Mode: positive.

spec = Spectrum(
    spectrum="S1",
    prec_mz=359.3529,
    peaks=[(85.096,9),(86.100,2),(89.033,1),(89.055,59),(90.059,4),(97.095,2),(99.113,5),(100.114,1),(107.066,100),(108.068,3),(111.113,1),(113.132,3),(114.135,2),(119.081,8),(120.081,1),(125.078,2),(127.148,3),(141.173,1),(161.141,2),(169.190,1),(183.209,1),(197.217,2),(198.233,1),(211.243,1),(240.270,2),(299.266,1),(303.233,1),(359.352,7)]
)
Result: Composition C22H47O3+; not identified further. This scan alone may not settle the call. Some main peaks are unassigned, so the spectrum may be mixed. RT 6.1 min.

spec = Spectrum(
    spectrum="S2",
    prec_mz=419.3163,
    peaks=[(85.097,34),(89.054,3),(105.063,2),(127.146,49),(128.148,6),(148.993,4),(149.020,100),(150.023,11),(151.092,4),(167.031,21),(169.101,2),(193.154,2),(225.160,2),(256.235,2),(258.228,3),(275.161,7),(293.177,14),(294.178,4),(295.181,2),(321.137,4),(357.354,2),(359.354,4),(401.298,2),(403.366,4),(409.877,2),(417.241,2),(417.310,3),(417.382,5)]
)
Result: Composition C26H43O4+; not identified further. This scan alone may not settle the call. Some main peaks are unassigned, so the spectrum may be mixed. RT 6.1 min.

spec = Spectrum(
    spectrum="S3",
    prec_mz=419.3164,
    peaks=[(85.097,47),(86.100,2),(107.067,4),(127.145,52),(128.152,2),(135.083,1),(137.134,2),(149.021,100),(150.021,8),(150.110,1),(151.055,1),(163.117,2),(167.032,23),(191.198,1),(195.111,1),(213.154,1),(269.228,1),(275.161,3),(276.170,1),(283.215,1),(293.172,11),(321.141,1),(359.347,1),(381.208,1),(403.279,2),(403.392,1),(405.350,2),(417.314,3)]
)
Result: C26H43O4+; most likely C26H42O4 as [M+H]+. No structure assigned. This scan alone may not settle the call. Confidence 0.78. RT 6.2 min.
Fragment ions: 149.021 C8H5O3+; 167.032 C8H7O4+; 293.172 C17H25O4+

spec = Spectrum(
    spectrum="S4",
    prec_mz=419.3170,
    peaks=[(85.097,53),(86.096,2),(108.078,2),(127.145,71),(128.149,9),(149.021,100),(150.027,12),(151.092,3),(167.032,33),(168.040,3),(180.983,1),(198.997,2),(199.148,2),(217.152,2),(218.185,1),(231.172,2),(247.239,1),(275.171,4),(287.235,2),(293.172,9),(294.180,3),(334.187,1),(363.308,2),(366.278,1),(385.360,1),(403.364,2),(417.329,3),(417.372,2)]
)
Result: Composition C26H43O4+; not identified further. This scan alone may not settle the call. Some main peaks are unassigned, so the spectrum may be mixed. RT 6.2 min.

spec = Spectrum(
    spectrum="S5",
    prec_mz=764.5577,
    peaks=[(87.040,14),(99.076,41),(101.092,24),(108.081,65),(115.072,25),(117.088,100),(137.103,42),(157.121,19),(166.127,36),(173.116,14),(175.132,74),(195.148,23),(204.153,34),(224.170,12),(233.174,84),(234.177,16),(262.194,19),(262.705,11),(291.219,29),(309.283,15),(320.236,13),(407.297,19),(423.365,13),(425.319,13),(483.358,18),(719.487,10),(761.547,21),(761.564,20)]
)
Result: Ion formula probably C42H79NNaO9+. This ion alone may not settle the call. RT 6.2 min.

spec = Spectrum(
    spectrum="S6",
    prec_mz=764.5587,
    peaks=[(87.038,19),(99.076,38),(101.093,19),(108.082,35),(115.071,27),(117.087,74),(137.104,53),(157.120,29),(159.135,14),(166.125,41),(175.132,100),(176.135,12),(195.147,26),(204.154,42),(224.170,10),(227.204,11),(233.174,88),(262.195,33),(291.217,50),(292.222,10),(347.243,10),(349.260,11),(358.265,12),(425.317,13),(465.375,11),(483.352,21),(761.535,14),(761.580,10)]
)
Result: Ion formula probably C42H79NNaO9+. This ion alone may not settle the call. Some main peaks are unassigned, so the spectrum may be mixed. RT 6.2 min.

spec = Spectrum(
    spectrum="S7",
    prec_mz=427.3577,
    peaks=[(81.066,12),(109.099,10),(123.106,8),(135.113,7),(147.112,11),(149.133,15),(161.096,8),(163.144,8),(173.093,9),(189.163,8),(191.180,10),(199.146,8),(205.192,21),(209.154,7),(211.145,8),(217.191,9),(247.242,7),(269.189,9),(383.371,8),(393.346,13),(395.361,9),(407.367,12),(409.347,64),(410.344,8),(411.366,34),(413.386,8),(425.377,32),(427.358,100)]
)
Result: Ion formula probably C29H47O2+. RT 6.2 min.

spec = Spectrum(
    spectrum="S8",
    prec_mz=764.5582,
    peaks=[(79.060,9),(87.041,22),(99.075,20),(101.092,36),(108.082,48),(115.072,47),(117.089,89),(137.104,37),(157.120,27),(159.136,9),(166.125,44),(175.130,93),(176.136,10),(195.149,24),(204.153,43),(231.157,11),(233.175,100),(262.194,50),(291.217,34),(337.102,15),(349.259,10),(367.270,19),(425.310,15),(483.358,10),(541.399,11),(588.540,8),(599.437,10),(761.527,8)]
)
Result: Ion formula probably C42H79NNaO9+. This ion alone may not settle the call. RT 6.2 min.

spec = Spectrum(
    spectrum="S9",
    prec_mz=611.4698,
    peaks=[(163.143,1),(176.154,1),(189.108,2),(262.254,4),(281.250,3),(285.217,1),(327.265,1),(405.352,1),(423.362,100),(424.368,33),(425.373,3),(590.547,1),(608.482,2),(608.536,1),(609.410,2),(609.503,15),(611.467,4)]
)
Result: C39H63O5+; most likely C39H62O5 as [M+H]+. No structure assigned. Confidence 0.88. RT 6.2 min.
Fragment ions: 423.362 C30H47O+; 611.467 C39H63O5+ (precursor)

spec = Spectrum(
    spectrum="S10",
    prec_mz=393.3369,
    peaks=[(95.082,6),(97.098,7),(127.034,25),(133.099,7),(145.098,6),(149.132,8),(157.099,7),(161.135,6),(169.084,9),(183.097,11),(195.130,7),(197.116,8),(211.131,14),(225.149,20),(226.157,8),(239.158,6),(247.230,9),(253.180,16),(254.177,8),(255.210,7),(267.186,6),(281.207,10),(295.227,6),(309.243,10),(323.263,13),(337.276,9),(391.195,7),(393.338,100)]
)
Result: Mass differences fit C4H8 to 337.276. Fragments with one fitting formula: 149.132 C11H17+. RT 6.2 min.

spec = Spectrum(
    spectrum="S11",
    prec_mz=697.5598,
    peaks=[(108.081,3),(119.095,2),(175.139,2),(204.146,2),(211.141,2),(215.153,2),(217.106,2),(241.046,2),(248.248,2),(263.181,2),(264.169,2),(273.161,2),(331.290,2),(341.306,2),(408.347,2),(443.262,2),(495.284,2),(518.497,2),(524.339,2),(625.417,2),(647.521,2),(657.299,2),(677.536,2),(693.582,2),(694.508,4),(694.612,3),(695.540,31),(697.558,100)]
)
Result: Ion formula probably C41H77O8+. RT 6.3 min.

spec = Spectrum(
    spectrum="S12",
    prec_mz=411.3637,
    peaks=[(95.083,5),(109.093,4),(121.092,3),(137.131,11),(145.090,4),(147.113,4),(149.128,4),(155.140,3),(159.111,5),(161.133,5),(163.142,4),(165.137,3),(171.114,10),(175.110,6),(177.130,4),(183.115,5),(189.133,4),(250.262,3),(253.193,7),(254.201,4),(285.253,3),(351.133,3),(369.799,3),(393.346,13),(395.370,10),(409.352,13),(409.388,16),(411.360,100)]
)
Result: Ion formula probably C29H47O+. This scan alone may not settle the call. RT 6.3 min.

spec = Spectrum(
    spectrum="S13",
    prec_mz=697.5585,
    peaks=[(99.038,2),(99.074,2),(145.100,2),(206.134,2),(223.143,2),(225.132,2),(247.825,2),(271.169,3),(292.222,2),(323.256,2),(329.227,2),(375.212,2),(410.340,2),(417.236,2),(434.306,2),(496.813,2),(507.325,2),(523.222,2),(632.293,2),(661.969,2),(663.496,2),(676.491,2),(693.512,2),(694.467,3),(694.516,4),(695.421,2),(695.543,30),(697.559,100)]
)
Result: Ranked ion formulas (unconfirmed): C41H77O8+ (score 0.20, explains 43%). RT 6.3 min.

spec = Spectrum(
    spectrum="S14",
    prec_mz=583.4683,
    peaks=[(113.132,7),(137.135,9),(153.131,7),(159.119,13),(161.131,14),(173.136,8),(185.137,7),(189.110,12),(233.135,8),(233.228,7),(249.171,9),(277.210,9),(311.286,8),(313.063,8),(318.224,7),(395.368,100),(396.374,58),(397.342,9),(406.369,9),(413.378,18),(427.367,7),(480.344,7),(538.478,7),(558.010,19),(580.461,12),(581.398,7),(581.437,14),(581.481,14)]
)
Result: Ion formula probably C38H63O4+. This scan alone may not settle the call. Confidence 0.89. RT 6.3 min.
Fragment ions: 113.132 C8H17+; 161.131 C12H17+; 189.110 C9H17O4+; 233.228 C17H29+; 395.368 C29H47+; 397.342 C28H45O+; 413.378 C29H49O+

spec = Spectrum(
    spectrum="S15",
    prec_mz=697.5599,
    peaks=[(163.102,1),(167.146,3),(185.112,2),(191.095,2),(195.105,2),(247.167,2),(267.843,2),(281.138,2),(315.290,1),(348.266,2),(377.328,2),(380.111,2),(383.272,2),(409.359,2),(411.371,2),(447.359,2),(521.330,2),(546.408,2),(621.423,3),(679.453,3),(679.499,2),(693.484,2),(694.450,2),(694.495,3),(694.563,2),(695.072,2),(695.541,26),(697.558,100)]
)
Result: Ion formula probably C41H77O8+. RT 6.3 min.

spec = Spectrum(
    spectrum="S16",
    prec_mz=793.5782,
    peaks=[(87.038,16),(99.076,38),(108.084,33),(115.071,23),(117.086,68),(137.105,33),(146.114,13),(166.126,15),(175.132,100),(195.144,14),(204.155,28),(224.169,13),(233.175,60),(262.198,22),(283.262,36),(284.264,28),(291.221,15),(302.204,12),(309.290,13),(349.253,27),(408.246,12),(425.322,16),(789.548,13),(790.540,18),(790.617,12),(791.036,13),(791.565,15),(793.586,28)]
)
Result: Ion formula probably C44H83NaO8P+. This ion alone may not settle the call. RT 6.3 min.

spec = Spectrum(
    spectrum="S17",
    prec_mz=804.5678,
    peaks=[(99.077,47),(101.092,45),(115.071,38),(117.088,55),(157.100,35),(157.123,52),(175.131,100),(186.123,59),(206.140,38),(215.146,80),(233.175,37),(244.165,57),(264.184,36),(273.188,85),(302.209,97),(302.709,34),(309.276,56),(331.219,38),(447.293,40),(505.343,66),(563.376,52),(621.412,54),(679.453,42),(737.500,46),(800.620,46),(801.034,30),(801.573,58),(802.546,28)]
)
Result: Ion formula probably C45H79N3O7P+. This ion alone may not settle the call. Confidence 0.54. RT 6.3 min.
Fragment ions: 157.100 C12H13+; 157.123 C9H17O2+; 175.131 C9H19O3+; 186.123 C8H16N3O2+; 244.165 C11H22N3O3+; 309.276 C20H37O2+; 447.293 C22H44N2O5P+; 563.376 C28H56N2O7P+; 737.500 C44H70N2O5P+

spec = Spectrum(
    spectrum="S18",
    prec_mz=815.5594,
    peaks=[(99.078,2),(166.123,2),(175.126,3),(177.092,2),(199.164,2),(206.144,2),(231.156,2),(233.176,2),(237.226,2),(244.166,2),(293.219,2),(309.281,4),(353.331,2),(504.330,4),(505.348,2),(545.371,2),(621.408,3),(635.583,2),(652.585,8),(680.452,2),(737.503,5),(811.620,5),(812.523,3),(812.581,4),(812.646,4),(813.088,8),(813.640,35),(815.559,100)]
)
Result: Ion formula probably C46H81NaO8P+. This ion alone may not settle the call. RT 6.4 min.

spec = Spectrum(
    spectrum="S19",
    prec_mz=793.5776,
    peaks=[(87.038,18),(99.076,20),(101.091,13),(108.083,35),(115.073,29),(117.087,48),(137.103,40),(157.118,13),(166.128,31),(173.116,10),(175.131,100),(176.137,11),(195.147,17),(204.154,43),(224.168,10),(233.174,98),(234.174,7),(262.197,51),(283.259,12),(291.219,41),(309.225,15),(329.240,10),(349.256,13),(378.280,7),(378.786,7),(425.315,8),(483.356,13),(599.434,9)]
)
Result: Ion formula probably C46H82O8P+. This ion alone may not settle the call. RT 6.4 min.

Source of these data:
Organism: Homo sapiens
MS platform: maXis
Material: skin
Clinical group: healthy
Data set: DrugMetabolism
